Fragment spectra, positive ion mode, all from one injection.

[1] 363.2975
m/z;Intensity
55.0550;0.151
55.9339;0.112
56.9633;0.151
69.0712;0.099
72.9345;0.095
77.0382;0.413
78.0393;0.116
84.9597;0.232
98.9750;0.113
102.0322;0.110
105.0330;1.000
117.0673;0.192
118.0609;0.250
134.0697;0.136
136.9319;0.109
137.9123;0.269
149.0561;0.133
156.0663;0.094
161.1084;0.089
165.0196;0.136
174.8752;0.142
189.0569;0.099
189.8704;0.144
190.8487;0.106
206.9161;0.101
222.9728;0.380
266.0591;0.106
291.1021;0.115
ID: Ion formula C20H40N2NaO2+; adduct and structure open. Another ion of the same compound would help confirm this. Some main peaks are unassigned, so the spectrum may be mixed. Elutes at 12.0 min.

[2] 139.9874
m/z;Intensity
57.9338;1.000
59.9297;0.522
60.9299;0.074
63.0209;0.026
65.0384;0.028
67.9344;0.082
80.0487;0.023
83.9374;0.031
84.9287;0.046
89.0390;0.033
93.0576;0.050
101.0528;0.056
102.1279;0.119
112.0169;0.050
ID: Likely inorganic or metal-containing ion. Elutes at 16.5 min.

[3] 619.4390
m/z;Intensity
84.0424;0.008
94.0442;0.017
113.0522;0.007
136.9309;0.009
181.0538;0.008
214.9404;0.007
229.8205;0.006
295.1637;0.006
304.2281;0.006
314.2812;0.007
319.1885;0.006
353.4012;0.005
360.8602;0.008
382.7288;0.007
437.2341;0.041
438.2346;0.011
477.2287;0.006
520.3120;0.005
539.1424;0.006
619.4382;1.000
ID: Best ion formula, uncertain: C31H64NaO10+. This scan alone may not settle the call. Elutes at 13.8 min.

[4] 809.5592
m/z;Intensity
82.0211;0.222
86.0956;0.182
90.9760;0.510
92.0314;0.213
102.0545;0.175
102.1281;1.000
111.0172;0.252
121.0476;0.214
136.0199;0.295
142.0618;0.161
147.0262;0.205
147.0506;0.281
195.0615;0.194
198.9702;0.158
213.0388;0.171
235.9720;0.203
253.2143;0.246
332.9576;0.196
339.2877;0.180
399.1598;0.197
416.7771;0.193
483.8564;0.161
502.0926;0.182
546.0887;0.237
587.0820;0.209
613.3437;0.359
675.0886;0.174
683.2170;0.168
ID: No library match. No confident formula. By mass alone: 102.1281 C6H16N+, 102.0545 C4H8NO2+, 86.0956 C5H12N+. Commonly read as 86.0956 (leucine or isoleucine immonium), though other structures fit. Elutes at 14.4 min.

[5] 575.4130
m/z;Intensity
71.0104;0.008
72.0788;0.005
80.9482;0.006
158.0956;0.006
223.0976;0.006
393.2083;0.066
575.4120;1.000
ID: Best ion formula, uncertain: C29H60NaO9+. This scan alone may not settle the call. Elutes at 13.8 min.
Peak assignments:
  71.0104 CH4NaO2+
  393.2083 C16H34NaO9+
  575.4120 precursor

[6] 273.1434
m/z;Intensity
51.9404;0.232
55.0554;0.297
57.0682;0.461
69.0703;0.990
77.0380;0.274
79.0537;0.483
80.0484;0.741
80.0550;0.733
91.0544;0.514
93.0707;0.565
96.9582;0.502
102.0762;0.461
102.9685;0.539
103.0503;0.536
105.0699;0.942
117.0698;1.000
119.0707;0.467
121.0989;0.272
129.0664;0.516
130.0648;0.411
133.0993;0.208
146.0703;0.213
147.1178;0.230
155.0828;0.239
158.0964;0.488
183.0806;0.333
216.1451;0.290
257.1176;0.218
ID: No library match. No confident formula. By mass alone: 158.0964 C11H12N+, 146.0703 C8H8N3+, 130.0648 C9H8N+, 119.0707 C5H11O3+, 117.0698 C9H9+, 105.0699 C8H9+, 103.0503 C3H7N2O2+, 91.0544 C7H7+, 79.0537 C6H7+, 77.0380 C6H5+, 69.0703 C5H9+. Commonly read as 130.0648 (indole methylene), 91.0544 (benzyl or tropylium), though other structures fit. Elutes at 17.0 min.

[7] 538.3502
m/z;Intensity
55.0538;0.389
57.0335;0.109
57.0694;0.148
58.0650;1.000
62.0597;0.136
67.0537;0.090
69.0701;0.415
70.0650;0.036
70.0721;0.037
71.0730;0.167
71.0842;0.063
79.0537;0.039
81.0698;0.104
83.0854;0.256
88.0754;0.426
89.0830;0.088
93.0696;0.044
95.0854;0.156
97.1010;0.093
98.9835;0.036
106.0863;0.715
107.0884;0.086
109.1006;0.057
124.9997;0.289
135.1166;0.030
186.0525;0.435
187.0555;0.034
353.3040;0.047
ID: Best ion formula, uncertain: C26H53NO8P+. Class: Glycerophospholipids. Elutes at 12.3 min.
Peak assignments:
  55.0538 C4H7+
  57.0335 C3H5O+
  57.0694 C4H9+
  58.0650 C3H8N+
  62.0597 C2H8NO+
  67.0537 C5H7+
  69.0701 C5H9+
  81.0698 C6H9+
  83.0854 C6H11+
  88.0754 C4H10NO+
  93.0696 C7H9+
  95.0854 C7H11+
  97.1010 C7H13+
  106.0863 C4H12NO2+
  109.1006 C8H13+
  124.9997 C2H6O4P+
  186.0525 C4H13NO5P+
  353.3040 C22H41O3+

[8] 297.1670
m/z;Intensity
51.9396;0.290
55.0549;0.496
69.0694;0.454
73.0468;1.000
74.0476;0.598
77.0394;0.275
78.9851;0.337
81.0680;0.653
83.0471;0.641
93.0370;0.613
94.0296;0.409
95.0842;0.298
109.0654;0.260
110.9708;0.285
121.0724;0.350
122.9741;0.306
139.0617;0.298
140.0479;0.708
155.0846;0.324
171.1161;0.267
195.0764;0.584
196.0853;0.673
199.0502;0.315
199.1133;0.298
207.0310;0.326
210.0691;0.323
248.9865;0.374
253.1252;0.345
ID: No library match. No confident formula. By mass alone: 171.1161 C13H15+, 155.0846 C12H11+, 69.0694 C5H9+. Elutes at 15.2 min.

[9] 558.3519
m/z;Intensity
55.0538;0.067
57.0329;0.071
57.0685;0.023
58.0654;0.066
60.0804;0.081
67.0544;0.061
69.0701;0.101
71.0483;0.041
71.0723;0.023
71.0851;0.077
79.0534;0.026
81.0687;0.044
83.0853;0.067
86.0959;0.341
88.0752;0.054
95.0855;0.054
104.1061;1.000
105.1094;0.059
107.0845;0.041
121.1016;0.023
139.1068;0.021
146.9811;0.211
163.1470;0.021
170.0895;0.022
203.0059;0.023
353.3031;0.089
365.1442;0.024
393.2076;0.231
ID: A weak lead: LPC 19:1, C27H54NO7P, [M+Na]+. Elutes at 12.1 min.
Peak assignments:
  55.0538 C4H7+
  57.0329 C3H5O+
  58.0654 C3H8N+
  60.0804 C3H10N+
  67.0544 C5H7+
  69.0701 C5H9+
  71.0483 C4H7O+
  71.0851 C5H11+
  81.0687 C6H9+
  83.0853 C6H11+
  86.0959 C5H12N+
  88.0752 C4H10NO+
  95.0855 C7H11+
  104.1061 C5H14NO+
  107.0845 C8H11+
  146.9811 C2H5NaO4P+

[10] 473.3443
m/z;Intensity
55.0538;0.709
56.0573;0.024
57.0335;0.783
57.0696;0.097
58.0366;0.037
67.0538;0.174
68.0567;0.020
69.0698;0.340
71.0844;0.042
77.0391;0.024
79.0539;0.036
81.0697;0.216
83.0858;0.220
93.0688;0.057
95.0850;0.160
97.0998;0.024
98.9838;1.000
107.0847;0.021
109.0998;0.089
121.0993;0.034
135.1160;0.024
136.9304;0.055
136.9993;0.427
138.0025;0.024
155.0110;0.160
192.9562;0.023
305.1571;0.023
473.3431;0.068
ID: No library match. Tentative formulas, best first: C24H50NaO7+, score 0.24. By mass alone: 95.0850 C7H11+, 83.0858 C6H11+, 81.0697 C6H9+, 69.0698 C5H9+, 67.0538 C5H7+, 57.0696 C4H9+, 57.0335 C3H5O+, 55.0538 C4H7+. Elutes at 12.2 min.

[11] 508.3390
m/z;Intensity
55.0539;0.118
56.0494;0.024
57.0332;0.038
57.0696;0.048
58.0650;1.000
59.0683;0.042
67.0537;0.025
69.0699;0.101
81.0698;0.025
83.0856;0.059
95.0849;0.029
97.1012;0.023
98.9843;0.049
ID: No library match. Tentative formulas, best first: C25H51NO7P+, score 0.81. The first would be C25H50NO7P as [M+H]+. Under C25H51NO7P+: main product ions: 98.9843 H4O4P+, 83.0856 C6H11+, 69.0699 C5H9+, 58.0650 C3H8N+, 57.0696 C4H9+, 55.0539 C4H7+. Elutes at 12.2 min.

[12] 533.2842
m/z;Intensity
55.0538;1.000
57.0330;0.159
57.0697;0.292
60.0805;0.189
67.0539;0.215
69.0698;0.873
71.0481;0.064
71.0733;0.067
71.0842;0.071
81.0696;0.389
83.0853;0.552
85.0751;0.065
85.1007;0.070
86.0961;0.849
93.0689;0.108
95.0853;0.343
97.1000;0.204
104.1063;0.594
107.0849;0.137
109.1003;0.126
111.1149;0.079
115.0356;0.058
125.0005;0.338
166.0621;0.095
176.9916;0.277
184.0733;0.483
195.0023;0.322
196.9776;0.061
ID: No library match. No confident formula. By mass alone: 109.1003 C8H13+, 107.0849 C8H11+, 104.1063 C5H14NO+, 95.0853 C7H11+, 86.0961 C5H12N+, 85.1007 C6H13+, 85.0751 C4H9N2+, 83.0853 C6H11+, 81.0696 C6H9+, 69.0698 C5H9+, 67.0539 C5H7+, 60.0805 C3H10N+, 57.0697 C4H9+, 57.0330 C3H5O+, 55.0538 C4H7+. Commonly read as 104.1063 (choline), though other structures fit. Elutes at 12.2 min.

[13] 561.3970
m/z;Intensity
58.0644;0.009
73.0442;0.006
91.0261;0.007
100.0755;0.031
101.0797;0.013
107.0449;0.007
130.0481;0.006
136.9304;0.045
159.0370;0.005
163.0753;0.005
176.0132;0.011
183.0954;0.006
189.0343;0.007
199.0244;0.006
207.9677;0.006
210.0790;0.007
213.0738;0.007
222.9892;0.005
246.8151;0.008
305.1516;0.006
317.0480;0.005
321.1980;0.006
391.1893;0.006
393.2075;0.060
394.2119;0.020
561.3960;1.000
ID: Best ion formula, uncertain: C28H58NaO9+. This scan alone may not settle the call. Elutes at 12.8 min.

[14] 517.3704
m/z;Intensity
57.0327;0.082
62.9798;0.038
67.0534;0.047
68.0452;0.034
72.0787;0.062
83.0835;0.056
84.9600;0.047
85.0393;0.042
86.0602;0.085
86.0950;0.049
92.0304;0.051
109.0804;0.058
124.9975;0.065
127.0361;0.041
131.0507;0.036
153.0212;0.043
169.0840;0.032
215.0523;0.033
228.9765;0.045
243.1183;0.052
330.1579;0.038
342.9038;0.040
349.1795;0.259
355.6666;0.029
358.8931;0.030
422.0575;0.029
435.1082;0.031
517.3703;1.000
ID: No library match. No confident formula. By mass alone: 86.0602 C4H8NO+, 85.0393 C3H5N2O+, 67.0534 C5H7+, 57.0327 C3H5O+. Elutes at 12.2 min.

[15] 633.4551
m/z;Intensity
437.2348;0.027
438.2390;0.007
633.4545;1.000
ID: Best ion formula, uncertain: C32H66NaO10+. Elutes at 14.6 min.
Possible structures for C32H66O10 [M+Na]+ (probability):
  CCCCCCCCCCCCCCOCCOCCOCCOCCOCCOCCOCCOCCOCCO: 0.22
  not listed: 0.78
Peak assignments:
  437.2348 C18H38NaO10+
  633.4545 precursor

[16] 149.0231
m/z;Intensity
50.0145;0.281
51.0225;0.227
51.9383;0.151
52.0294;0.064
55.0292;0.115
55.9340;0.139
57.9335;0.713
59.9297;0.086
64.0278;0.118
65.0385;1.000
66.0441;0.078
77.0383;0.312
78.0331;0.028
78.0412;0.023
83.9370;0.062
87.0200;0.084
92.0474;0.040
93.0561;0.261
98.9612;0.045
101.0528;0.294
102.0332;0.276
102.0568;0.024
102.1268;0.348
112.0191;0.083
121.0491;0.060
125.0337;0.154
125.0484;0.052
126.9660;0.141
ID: Best ion formula, uncertain: C8H5O3+. Some main peaks are unassigned, so the spectrum may be mixed. Elutes at 15.5 min.

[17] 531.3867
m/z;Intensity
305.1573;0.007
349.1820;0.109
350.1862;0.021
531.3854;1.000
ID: Best ion formula, uncertain: C27H56NaO8+. Class: Organooxygen compounds. Elutes at 13.8 min.
Possible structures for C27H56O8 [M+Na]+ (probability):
  CCCCCCCCCCCCCOCCOCCOCCOCCOCCOCCOCCO: 0.27
  CC(C)CCCCCCCCCCOCCOCCOCCOCCOCCOCCOCCO: 0.09
  CCCCC(CCCC)(CCCC)OCCOCCOCCOCCOCCOCCOCCO: 0.03
  not listed: 0.61
Peak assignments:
  305.1573 C12H26NaO7+
  349.1820 C14H30NaO8+
  531.3854 precursor

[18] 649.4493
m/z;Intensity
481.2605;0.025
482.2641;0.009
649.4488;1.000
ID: Best ion formula, uncertain: C32H66NaO11+. Class: Organooxygen compounds. Elutes at 12.7 min.
Possible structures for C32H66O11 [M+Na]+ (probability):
  CCCCCCCCCCCCOCCOCCOCCOCCOCCOCCOCCOCCOCCOCCO: 0.39
  not listed: 0.61
Peak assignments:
  481.2605 C20H42NaO11+
  649.4488 precursor

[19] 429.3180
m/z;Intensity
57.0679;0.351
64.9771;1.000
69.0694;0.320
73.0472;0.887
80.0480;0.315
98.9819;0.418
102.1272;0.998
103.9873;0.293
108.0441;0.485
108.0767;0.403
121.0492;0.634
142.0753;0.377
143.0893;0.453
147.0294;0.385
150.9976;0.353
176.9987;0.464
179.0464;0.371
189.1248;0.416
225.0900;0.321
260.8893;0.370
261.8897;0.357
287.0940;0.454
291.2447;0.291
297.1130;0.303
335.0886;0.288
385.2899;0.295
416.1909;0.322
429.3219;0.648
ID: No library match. No confident formula. By mass alone: 108.0441 C6H6NO+, 102.1272 C6H16N+, 69.0694 C5H9+. Elutes at 13.0 min.

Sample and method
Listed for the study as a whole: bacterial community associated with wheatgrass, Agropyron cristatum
Acquired on: Agilent iFunnel 6550 Q-ToF LC/MS System
Study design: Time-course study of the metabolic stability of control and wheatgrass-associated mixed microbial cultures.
Material: mixed microbial culture
Study: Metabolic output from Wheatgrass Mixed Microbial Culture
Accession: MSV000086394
